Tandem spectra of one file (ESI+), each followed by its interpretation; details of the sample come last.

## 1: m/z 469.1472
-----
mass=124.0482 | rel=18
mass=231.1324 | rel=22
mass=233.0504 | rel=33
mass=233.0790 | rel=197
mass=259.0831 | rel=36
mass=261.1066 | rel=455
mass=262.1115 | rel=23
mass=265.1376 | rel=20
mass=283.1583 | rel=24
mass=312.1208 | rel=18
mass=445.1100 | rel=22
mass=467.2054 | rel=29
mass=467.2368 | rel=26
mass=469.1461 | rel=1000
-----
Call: Best ion formula, uncertain: C23H26NaO9+. This ion alone may not settle the call. Eluted at 278 s.

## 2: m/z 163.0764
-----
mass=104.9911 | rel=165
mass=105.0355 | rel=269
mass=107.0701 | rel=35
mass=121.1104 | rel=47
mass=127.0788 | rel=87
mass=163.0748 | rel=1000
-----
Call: Best ion formula, uncertain: C10H11O2+. A better scan would help confirm this. Eluted at 279 s.

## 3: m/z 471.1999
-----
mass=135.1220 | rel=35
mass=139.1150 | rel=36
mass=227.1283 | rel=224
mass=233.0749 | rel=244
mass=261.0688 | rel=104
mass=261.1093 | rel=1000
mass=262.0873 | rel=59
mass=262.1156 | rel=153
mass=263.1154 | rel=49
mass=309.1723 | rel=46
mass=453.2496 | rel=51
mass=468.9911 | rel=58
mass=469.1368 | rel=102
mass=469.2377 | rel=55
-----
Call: C24H32NaO8+; most likely C24H32O8 as [M+Na]+. No structure assigned. A better scan would help confirm this. Estimated probability 0.77. Eluted at 284 s.
Peaks: 227.1283 C12H19O4+ | 261.1093 C13H18NaO4+ | 263.1154 C11H19O7+ | 309.1723 C17H25O5+ (loss of C7H7NaO3)

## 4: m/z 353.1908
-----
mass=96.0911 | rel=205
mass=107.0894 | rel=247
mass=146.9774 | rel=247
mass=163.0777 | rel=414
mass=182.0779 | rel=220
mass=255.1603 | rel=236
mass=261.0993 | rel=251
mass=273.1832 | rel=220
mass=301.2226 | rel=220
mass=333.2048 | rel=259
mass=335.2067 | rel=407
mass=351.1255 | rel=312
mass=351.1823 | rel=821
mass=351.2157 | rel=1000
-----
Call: Best ion formula, uncertain: C17H30NaO6+. This ion alone may not settle the call. Eluted at 285 s.

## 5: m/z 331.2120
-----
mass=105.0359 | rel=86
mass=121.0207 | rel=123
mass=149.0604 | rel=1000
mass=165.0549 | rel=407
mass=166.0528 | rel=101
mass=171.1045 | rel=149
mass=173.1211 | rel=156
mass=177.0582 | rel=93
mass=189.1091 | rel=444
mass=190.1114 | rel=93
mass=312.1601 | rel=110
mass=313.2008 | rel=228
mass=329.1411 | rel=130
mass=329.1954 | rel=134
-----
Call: C17H31O6+; most likely C17H30O6 as [M+H]+. No structure assigned. A better scan would help confirm this. Estimated probability 0.91. Eluted at 285 s.
Peaks: 149.0604 C9H9O2+ (loss of C8H22O4) | 165.0549 C9H9O3+ (loss of C8H22O3) | 313.2008 C17H29O5+ (loss of H2O)

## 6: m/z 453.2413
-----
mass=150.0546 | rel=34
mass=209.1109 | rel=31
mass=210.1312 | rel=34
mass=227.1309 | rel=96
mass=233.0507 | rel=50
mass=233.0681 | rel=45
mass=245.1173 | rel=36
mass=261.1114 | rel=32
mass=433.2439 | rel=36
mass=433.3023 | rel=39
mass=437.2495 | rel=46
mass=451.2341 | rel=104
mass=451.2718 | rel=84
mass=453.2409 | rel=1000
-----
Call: No confident formula. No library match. Eluted at 285 s.

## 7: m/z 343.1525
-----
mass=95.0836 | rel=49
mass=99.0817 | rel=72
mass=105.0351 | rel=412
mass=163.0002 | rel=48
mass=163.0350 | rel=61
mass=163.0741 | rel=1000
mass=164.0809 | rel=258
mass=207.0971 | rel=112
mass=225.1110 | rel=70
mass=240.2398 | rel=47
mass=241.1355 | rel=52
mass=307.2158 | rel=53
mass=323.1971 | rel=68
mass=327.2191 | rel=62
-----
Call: [M+H]+ of C20H22O5; best candidate, uncertain: Di(propylene glycol) dibenzoate, CC(COCC(C)OC(=O)c1ccccc1)OC(=O)c1ccccc1. Class: Benzene and substituted derivatives. Estimated probability 0.55. Eluted at 288 s.
Peaks: 99.0817 C6H11O+ | 105.0351 C7H5O+ | 163.0741 C10H11O2+ (loss of C10H12O3) | 225.1110 C12H17O4+ (loss of C8H6O)
Structure candidates for C20H22O5 [M+H]+, most likely first: Di(propylene glycol) dibenzoate, CC(COCC(C)OC(=O)c1ccccc1)OC(=O)c1ccccc1 (55%) | 2-(2-benzoyloxypropoxy)propyl benzoate, CC(COC(=O)c1ccccc1)OCC(C)OC(=O)c1ccccc1 (7%) | 3-(3-benzoyloxypropoxy)propyl benzoate, O=C(OCCCOCCCOC(=O)c1ccccc1)c1ccccc1 (5%) | none of these (33%)

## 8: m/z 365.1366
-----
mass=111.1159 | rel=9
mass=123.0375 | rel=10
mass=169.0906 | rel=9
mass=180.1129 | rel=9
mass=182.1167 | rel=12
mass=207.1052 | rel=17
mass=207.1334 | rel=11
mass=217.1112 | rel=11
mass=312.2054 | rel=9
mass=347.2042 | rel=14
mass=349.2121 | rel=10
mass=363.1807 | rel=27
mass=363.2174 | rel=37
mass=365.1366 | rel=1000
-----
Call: Composition C20H22NaO5+; not identified further. This ion alone may not settle the call. Eluted at 289 s.

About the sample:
Sample origin: Homo sapiens
Mass spectrometer: maXis
This injection: treatment: decomposition of donor body outdoors; material: skin swab; method: reverse phase C18, positive ESI, maXis II; extract: 80% methanol; clinical group: deceased
Project: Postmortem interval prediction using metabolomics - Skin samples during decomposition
